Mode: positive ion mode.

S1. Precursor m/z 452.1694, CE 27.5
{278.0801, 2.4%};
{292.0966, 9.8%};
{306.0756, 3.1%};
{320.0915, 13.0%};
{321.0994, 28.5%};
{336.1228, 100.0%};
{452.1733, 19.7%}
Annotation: Likely formula C25H26NO7 ([M]+, ion C25H26NO7+).
Assigned peaks: 292.0966: C18H14NO3+; 320.0915: C19H14NO4+; 321.0994: C19H15NO4+•; 336.1228: C20H18NO4+; 452.1733: precursor

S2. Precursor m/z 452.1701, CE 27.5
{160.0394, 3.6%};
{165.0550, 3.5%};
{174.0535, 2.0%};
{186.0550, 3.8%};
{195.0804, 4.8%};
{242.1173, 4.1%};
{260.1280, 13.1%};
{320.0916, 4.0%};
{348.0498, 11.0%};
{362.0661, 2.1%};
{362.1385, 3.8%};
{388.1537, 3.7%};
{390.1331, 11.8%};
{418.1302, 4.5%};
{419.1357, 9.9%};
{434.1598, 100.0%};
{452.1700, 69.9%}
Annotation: Best ion formula, uncertain: C25H26NO7+.
Assigned peaks: 195.0804: C14H11O+; 242.1173: C15H16NO2+; 260.1280: C15H18NO3+; 320.0916: C19H14NO4+; 390.1331: C23H20NO5+; 418.1302: C24H20NO6+; 434.1598: C25H24NO6+; 452.1700: precursor

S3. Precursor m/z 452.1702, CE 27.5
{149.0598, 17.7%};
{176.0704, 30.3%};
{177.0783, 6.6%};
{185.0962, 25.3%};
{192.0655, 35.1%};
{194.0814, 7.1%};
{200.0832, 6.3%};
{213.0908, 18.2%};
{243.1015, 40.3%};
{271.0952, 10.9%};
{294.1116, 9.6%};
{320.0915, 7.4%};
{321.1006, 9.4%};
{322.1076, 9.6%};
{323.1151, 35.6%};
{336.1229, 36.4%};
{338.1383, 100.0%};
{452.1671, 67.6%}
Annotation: Ranked ion formulas (unconfirmed): C25H26NO7+ 0.87. If right, neutral C25H25NO7, [M+H]+. Assuming C25H26NO7+: main product ions: 338.1383 C20H20NO4+, 336.1229 C20H18NO4+, 322.1076 C19H16NO4+, 320.0915 C19H14NO4+, 294.1116 C18H16NO3+, 243.1015 C15H15O3+, 213.0908 C14H13O2+, 194.0814 C10H12NO3+, 192.0655 C10H10NO3+, 185.0962 C13H13O+, 176.0704 C10H10NO2+, 149.0598 C9H9O2+. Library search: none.

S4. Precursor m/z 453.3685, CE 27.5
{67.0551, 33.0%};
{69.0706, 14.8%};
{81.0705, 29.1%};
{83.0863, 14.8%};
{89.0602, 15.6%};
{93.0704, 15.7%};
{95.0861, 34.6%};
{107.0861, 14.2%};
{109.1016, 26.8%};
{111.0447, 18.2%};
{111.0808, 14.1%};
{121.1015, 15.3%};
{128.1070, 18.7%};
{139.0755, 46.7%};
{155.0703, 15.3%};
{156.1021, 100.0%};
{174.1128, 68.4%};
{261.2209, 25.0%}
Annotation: Ranked ion formulas (unconfirmed): C26H49N2O4+ 0.73. If right, neutral C26H48N2O4, [M+H]+. Assuming C26H49N2O4+: main product ions: 261.2209 C18H29O+, 174.1128 C8H16NO3+, 156.1021 C8H14NO2+, 155.0703 C8H11O3+, 139.0755 C8H11O2+, 128.1070 C7H14NO+, 121.1015 C9H13+, 111.0808 C7H11O+, 111.0447 C6H7O2+, 109.1016 C8H13+, 107.0861 C8H11+, 95.0861 C7H11+, 93.0704 C7H9+, 83.0863 C6H11+, 81.0705 C6H9+, 69.0706 C5H9+, 67.0551 C5H7+. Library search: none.

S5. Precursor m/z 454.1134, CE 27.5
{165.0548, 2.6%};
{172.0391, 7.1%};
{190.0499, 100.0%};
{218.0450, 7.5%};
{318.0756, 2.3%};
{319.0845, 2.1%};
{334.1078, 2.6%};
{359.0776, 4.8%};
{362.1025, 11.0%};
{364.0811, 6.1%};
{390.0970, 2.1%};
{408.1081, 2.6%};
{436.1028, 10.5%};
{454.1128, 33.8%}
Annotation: Best ion formula, uncertain: C23H20NO9+.
Assigned peaks: 172.0391: C10H6NO2+; 190.0499: C10H8NO3+; 218.0450: C11H8NO4+; 359.0776: C18H15O8+; 362.1025: C21H16NO5+; 364.0811: C20H14NO6+; 436.1028: C23H18NO8+; 454.1128: precursor

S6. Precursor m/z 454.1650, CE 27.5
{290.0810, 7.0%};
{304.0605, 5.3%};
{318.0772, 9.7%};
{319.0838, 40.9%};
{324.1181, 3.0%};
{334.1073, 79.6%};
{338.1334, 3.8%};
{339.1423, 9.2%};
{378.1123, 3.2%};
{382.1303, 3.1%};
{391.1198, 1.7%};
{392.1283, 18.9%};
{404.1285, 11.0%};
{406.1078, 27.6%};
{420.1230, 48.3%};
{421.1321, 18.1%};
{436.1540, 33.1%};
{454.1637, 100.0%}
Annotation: Best ion formula, uncertain: C28H24NO5+.
Assigned peaks: 290.0810: C18H12NO3+; 304.0605: C18H10NO4+; 318.0772: C19H12NO4+; 319.0838: C19H13NO4+•; 334.1073: C20H16NO4+; 378.1123: C25H16NO3+; 392.1283: C26H18NO3+; 404.1285: C27H18NO3+; 406.1078: C26H16NO4+; 420.1230: C27H18NO4+; 421.1321: C27H19NO4+•; 436.1540: C28H22NO4+; 454.1637: precursor

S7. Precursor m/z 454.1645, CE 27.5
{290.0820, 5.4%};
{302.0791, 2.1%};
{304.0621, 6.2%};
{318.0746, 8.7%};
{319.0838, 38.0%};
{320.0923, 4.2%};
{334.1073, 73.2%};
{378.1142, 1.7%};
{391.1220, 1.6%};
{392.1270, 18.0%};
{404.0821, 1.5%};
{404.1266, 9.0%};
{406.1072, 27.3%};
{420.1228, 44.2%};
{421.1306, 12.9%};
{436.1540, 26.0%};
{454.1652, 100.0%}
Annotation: Best ion formula, uncertain: C28H24NO5+.
Assigned peaks: 290.0820: C18H12NO3+; 319.0838: C19H13NO4+•; 320.0923: C19H14NO4+; 334.1073: C20H16NO4+; 392.1270: C26H18NO3+; 406.1072: C26H16NO4+; 420.1228: C27H18NO4+; 421.1306: C27H19NO4+•; 436.1540: C28H22NO4+; 454.1652: precursor

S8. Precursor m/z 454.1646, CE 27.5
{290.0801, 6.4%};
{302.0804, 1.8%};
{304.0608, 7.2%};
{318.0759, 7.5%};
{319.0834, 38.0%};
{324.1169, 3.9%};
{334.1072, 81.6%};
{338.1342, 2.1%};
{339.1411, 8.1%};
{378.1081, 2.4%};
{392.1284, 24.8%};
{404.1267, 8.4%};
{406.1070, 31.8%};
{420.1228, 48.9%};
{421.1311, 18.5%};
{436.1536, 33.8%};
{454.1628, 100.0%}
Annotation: Best ion formula, uncertain: C28H24NO5+.
Assigned peaks: 304.0608: C18H10NO4+; 318.0759: C19H12NO4+; 319.0834: C19H13NO4+•; 334.1072: C20H16NO4+; 392.1284: C26H18NO3+; 406.1070: C26H16NO4+; 420.1228: C27H18NO4+; 421.1311: C27H19NO4+•; 436.1536: C28H22NO4+; 454.1628: precursor

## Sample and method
Species named by the depositors: Coptis chinensis
Acquired on: Q Exactive
Data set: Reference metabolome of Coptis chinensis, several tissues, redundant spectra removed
